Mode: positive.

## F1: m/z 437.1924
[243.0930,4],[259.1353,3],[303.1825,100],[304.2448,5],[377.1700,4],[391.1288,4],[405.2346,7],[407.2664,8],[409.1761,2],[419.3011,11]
Ion formula probably C24H30NaO6+. Another ion of the same compound would help confirm this. Observed at 692 s.

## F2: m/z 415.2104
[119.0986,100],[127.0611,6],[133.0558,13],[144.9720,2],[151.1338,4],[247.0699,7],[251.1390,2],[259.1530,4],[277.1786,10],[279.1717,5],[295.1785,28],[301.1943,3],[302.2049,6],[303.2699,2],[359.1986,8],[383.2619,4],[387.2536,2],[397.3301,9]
Ion formula probably C24H31O6+. A better scan would help confirm this. Some main peaks are unassigned, so the spectrum may be mixed. Observed at 692 s.

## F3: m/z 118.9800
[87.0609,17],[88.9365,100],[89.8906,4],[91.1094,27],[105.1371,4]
Reads as inorganic or metal-containing ion. A better scan would help confirm this. (p = 0.78). Observed at 693 s.

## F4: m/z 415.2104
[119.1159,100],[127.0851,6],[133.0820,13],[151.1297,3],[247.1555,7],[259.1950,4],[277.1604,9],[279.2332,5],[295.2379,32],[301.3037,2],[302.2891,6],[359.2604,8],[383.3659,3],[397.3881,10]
Ion formula probably C22H32NaO6+. A better scan would help confirm this. Some main peaks are unassigned, so the spectrum may be mixed. Observed at 693 s.

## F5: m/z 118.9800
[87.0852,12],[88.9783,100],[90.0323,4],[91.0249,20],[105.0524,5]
Reads as inorganic or metal-containing ion. (p = 0.80). Observed at 694 s.

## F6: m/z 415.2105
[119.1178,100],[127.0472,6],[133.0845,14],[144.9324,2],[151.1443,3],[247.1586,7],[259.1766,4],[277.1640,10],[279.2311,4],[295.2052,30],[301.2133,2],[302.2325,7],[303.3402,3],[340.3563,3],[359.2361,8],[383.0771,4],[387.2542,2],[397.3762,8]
Ion formula probably C24H31O6+. A better scan would help confirm this. Some main peaks are unassigned, so the spectrum may be mixed. Observed at 694 s.

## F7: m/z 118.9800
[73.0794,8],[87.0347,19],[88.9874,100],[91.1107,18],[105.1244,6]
Reads as inorganic or metal-containing ion. A better scan would help confirm this. (p = 0.78). Observed at 694 s.

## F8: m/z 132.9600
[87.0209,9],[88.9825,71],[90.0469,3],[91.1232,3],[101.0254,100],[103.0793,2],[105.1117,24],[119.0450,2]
Reads as inorganic or metal-containing ion. A better scan would help confirm this. (p = 0.78). Observed at 695 s.

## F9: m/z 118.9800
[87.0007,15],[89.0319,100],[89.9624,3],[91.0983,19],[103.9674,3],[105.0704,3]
Reads as inorganic or metal-containing ion. A better scan would help confirm this. (p = 0.78). Observed at 696 s.

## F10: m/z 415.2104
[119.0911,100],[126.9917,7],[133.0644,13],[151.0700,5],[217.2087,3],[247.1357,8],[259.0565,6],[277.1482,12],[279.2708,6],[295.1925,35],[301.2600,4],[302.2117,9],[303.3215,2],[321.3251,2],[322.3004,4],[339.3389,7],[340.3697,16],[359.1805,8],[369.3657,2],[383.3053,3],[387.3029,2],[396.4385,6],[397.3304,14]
Ion formula probably C24H31O6+. A better scan would help confirm this. Observed at 696 s.

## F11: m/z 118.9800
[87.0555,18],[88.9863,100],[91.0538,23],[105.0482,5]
Reads as inorganic or metal-containing ion. A better scan would help confirm this. (p = 0.78). Observed at 696 s.

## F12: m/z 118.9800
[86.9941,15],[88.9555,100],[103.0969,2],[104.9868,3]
Reads as inorganic or metal-containing ion. A better scan would help confirm this. (p = 0.78). Observed at 697 s.

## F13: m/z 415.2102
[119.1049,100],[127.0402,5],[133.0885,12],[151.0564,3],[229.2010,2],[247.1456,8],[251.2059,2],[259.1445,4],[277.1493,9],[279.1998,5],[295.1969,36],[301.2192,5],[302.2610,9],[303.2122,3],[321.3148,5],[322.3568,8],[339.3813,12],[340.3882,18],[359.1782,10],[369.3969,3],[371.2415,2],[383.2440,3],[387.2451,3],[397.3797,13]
Ion formula probably C24H31O6+. A better scan would help confirm this. Some main peaks are unassigned, so the spectrum may be mixed. Observed at 697 s.

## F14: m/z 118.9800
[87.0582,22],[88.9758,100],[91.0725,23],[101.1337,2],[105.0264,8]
Reads as inorganic or metal-containing ion. A better scan would help confirm this. (p = 0.78). Observed at 698 s.

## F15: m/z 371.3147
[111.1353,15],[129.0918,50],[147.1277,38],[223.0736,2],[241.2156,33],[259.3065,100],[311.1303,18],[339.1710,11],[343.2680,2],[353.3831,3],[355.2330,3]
Ion formula probably C22H43O4+. A better scan would help confirm this. Some main peaks are unassigned, so the spectrum may be mixed. Observed at 698 s.

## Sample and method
Sample origin: Homo sapiens
MS platform: LTQ Orbitrap Velos (Thermo Scientific)
Preparation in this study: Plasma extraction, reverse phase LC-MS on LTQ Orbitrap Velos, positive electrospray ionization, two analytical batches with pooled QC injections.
Material: maternal plasma
Study: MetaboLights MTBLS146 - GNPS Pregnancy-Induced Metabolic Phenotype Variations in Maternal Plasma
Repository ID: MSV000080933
